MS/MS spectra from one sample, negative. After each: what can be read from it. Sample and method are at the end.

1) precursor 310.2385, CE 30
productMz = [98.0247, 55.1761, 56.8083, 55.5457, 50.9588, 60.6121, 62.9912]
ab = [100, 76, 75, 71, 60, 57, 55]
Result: Ion formula probably C18H32NO3-. A better scan would help confirm this. Some main peaks are unassigned, so the spectrum may be mixed. It comes off at 3.4 min.

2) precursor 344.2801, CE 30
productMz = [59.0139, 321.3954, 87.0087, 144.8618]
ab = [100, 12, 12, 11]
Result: Likely formula C19H39NO4 ([M-H]-, ion C19H38NO4-). It comes off at 3.4 min.
Peak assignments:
  87.0087 = C3H3O3-
  59.0139 = C2H3O2-

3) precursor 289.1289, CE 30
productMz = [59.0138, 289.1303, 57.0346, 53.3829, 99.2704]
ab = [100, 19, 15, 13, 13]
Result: Ion formula probably C13H21O7-. It comes off at 3.4 min.
Peak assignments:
  289.1303 = C13H21O7- precursor
  59.0138 = C2H3O2-
  57.0346 = C3H5O-

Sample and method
Organism: Caenorhabditis elegans
Instrument: Thermo Orbitrap ID-X Tribrid
Study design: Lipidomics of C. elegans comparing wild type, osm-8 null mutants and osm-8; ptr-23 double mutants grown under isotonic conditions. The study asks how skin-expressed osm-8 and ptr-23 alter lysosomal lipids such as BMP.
Medium: NGM plates with OP50, 51 mM NaCl
Material: whole worms (day 1 adults)
Method: negative mode lipidomics, C18
Genotype: wild type
Time: day 1 adult
Dataset: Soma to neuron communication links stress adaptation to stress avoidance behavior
